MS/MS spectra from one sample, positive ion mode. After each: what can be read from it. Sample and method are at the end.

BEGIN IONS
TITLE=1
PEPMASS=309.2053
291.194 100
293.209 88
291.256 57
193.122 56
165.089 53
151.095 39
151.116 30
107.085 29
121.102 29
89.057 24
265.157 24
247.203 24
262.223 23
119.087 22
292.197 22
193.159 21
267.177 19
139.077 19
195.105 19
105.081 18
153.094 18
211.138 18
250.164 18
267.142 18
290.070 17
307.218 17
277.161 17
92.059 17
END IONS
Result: Ion formula probably C18H29O4+. Much of the strong signal is not assigned to this ion. Elutes at 6.2 min.

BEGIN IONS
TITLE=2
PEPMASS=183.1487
156.138 100 C9H18NO+
183.149 88 precursor
157.145 13
85.102 10 C6H13+
93.069 10 C7H9+
105.030 10
125.061 10
139.108 10
141.962 10
123.079 9
180.096 9
137.104 9
170.999 9
95.043 9
147.076 9
123.048 8
159.971 8
126.061 8
149.101 8
112.082 8
135.965 8
97.967 7
113.096 6 C7H13O+
161.968 6
137.057 6
166.090 5
165.093 3
END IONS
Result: Ion formula probably C10H19N2O+. The call may need more than this one scan. Elutes at 6.3 min.

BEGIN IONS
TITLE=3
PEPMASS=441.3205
441.319 100 precursor
315.181 87 C16H27O6+
133.085 35
165.090 34 C10H13O2+
121.062 31
316.183 30
247.205 29 C17H27O+
89.059 25
143.071 17
209.117 17 C12H17O3+
177.115 14
123.116 14 C9H15+
439.352 13
229.197 12
381.345 12
351.704 12
154.087 11
253.144 11 C14H21O4+
351.202 11
291.234 11 C19H31O2+
435.306 10
145.100 10
425.347 10
424.332 10
335.259 10 C21H35O3+
399.365 10
179.148 9
325.289 9 C24H37+
END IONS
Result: C25H45O6+; most likely C25H44O6 as [M+H]+. No structure assigned. Elutes at 6.9 min.
Candidates for C25H44O6 [M+H]+, with the chance of each: CCCCCCCCCc1ccc(OCCOCCOCCOCCOCCO)cc1: 0.38 | CCCCCCCCCc1ccccc1OCCOCCOCCOCCOCCO: 0.09 | CCCCCCCCCOCCOCCOCCOCCOCCOc1ccccc1: 0.07 | CC(C)CCCCCCc1ccc(OCCOCCOCCOCCOCCO)cc1: 0.04 | CCCCCCC(C)(C)c1ccc(OCCOCCOCCOCCOCCO)cc1: 0.04 | none of these: 0.38

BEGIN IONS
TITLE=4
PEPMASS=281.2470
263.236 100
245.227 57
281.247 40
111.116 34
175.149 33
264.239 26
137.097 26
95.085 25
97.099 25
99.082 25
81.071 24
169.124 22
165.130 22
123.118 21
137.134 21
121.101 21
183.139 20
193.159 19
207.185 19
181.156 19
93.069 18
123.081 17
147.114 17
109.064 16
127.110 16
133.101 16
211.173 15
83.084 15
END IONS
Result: The ion is C18H33O2+. Elutes at 6.4 min.

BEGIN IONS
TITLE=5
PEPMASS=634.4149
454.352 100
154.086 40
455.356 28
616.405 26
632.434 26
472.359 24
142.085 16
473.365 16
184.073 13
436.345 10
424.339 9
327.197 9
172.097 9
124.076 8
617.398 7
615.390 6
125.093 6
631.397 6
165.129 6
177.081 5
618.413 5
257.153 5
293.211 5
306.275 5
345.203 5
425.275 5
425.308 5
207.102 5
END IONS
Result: Neutral losses: H2O to 616.405, C6H10O5 to 472.359, C6H12O6 to 454.352. Low-mass fragments fit 165.129 C11H17O+. No confident formula. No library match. Elutes at 6.3 min.

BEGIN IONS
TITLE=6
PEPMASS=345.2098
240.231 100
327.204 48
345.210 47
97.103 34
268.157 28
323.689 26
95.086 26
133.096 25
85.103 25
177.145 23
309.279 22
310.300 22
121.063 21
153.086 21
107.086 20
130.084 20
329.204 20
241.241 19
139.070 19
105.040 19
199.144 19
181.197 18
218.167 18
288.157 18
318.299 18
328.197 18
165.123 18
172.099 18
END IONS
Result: Low-mass fragments fit 133.096 C5H13N2O2+, 107.086 C8H11+, 95.086 C7H11+. No confident formula. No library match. Elutes at 6.3 min.

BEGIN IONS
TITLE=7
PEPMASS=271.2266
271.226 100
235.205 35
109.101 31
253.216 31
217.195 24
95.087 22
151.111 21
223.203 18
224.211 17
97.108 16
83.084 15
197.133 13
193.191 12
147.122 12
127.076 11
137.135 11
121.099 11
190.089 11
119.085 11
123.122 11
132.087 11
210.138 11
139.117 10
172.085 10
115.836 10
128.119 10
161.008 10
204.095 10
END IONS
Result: The ion is C16H31O3+. Elutes at 6.2 min.

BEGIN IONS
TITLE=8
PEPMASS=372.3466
283.262 100 C18H35O2+
372.347 73 precursor
335.295 31
355.320 18 C22H43O3+
353.309 16
284.261 14
337.306 14
135.115 12
111.116 12 C8H15+
354.311 11
256.127 11
319.305 11
317.280 10
211.165 10
136.117 9
354.232 9
253.201 9
109.100 8 C8H13+
336.230 8
219.208 8
185.153 8 C11H21O2+
263.235 8
336.303 8
153.092 8
127.117 7
107.088 7
189.161 7
181.195 7 C13H25+
END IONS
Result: Ion formula probably C22H46NO3+. Elutes at 6.5 min.

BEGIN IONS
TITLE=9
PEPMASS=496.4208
479.396 100 C26H55O7+
496.423 96 precursor
133.086 52
89.059 35
480.397 32
177.112 22
183.210 17 C13H27+
113.133 14 C8H17+
221.138 14
239.146 13
127.148 11 C9H19+
85.100 11 C6H13+
99.117 11 C7H15+
103.075 10 C5H11O2+
227.237 10 C15H31O+
87.041 10
97.099 9
283.176 9 C12H27O7+
285.272 9
117.088 8
131.068 8
191.129 8
315.285 8
134.092 7
271.264 7 C17H35O2+
493.404 7
131.109 7
493.328 7
END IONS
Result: [M+NH4]+ of C26H54O7; a weak lead is 3,6,9,12,15,18-Hexaoxadotriacontan-1-ol, CCCCCCCCCCCCCCOCCOCCOCCOCCOCCOCCO or something close to it. Elutes at 7.6 min.
Candidates for C26H54O7 [M+NH4]+, with the chance of each: 3,6,9,12,15,18-Hexaoxadotriacontan-1-ol, CCCCCCCCCCCCCCOCCOCCOCCOCCOCCOCCO: 0.59 | none of these: 0.41

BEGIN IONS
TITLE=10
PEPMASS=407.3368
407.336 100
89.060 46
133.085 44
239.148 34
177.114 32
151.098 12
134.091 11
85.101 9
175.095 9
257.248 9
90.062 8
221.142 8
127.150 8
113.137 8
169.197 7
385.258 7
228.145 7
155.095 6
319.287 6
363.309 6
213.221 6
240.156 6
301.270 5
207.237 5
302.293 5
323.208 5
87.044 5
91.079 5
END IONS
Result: The ion is C22H47O6+. A better scan would help confirm this. Elutes at 7.0 min.

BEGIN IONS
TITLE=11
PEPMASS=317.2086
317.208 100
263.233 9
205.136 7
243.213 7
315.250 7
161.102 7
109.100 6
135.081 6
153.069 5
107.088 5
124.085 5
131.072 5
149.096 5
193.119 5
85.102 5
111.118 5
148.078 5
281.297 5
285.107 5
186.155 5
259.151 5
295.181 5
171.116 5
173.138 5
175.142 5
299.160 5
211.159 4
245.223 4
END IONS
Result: The ion is C18H30NaO3+. Another ion of the same compound would help confirm this. Elutes at 6.4 min.

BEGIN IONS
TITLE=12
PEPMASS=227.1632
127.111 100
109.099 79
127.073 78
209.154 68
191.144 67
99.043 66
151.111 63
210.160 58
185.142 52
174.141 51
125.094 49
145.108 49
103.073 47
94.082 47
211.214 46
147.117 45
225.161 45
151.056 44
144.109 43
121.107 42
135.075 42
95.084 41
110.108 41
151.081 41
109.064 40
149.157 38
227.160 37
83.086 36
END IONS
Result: Ion formula probably C13H23O3+. Much of the strong signal is not assigned to this ion. Elutes at 6.3 min.

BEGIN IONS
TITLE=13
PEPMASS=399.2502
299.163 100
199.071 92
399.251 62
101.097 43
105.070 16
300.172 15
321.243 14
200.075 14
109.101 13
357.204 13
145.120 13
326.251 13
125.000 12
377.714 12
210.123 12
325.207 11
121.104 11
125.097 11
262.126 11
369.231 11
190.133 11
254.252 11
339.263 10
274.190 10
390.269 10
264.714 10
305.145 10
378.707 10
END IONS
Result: [M+H]+ of C18H39O7P; best candidate, uncertain: Tri(butoxyethyl)phosphate, CCCCOCCOP(=O)(OCCOCCCC)OCCOCCCC. Elutes at 6.4 min.

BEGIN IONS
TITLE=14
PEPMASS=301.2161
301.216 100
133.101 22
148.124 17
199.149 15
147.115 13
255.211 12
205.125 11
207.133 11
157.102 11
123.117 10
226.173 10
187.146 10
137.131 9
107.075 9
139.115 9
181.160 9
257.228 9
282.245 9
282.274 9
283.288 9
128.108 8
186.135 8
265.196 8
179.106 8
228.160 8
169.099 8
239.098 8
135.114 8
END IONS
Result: The ion is C20H29O2+. Elutes at 6.2 min.

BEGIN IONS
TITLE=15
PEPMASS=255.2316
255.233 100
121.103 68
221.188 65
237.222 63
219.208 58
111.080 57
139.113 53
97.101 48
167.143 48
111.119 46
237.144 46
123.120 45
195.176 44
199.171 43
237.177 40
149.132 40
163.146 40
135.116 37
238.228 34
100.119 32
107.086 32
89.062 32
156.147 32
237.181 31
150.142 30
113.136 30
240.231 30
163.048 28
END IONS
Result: The ion is C16H31O2+. Much of the strong signal is not assigned to this ion. Elutes at 6.2 min.

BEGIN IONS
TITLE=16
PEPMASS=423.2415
198.991 100 C4H7O7S+
180.980 99 C4H5O6S+
113.131 56
99.007 27 C4H3O3+
109.101 16 C8H13+
119.087 13
101.023 12 C4H5O3+
121.100 10 C9H13+
200.988 9
199.993 9
107.085 9 C8H11+
182.980 9
234.105 9
227.182 8 C14H27S+
122.102 8
356.226 8
407.330 8
134.971 8
321.140 7
227.122 7
322.154 7
421.233 7
75.010 6
97.067 6
398.723 6
114.137 6
181.988 6
319.194 6 C16H31O4S+
END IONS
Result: [M+H]+ of C20H38O7S; best candidate, uncertain: Docusate, CCCCC(CC)COC(=O)CC(C(=O)OCC(CC)CCCC)S(=O)(=O)O. Elutes at 6.4 min.
Candidates for C20H38O7S [M+H]+, with the chance of each: Docusate, CCCCC(CC)COC(=O)CC(C(=O)OCC(CC)CCCC)S(=O)(=O)O: 0.56 | 1,4-dioctoxy-1,4-dioxobutane-2-sulfonic acid, CCCCCCCCOC(=O)CC(C(=O)OCCCCCCCC)S(=O)(=O)O: 0.11 | 1,4-di(octan-2-yloxy)-1,4-dioxobutane-2-sulfonic acid, CCCCCCC(C)OC(=O)CC(C(=O)OC(C)CCCCCC)S(=O)(=O)O: 0.04 | none of these: 0.29

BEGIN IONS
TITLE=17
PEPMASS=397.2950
271.156 100 C14H23O5+
397.297 53
311.293 48 C20H39O2+
121.066 35 C8H9O+
165.090 29 C10H13O2+
133.086 20
272.156 16
85.101 11 C6H13+
183.103 9 C10H15O3+
166.090 9
395.291 8
147.116 7 C11H15+
273.166 7
93.070 7 C7H9+
107.087 7 C8H11+
161.102 7
277.110 6
248.207 6
134.089 6
245.158 6
247.215 6
147.076 6
89.060 6
127.148 6 C9H19+
200.153 6
388.794 6
159.117 6 C12H15+
232.126 6
END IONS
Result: C23H41O5+; most likely C23H40O5 as [M+H]+. No structure assigned. Elutes at 6.8 min.

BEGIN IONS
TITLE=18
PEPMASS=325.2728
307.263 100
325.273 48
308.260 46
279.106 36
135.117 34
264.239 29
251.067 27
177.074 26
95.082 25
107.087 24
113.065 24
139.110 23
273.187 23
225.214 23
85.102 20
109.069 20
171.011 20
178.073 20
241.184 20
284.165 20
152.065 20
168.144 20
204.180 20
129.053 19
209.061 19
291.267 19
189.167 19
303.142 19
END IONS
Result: Ion formula probably C20H37O3+. Much of the strong signal is not assigned to this ion. Elutes at 6.2 min.

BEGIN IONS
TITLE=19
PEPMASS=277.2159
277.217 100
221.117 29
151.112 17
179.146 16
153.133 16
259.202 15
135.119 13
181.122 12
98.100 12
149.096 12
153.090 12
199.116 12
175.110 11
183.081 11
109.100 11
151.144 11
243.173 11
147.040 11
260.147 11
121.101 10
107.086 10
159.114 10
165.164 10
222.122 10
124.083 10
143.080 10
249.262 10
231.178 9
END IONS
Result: Ion formula probably C18H29O2+. Elutes at 6.4 min.

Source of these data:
Species: Homo sapiens
Acquired on: maXis
Material: house floor surface swab
Study: Amazon urbanization skin and environmental samples
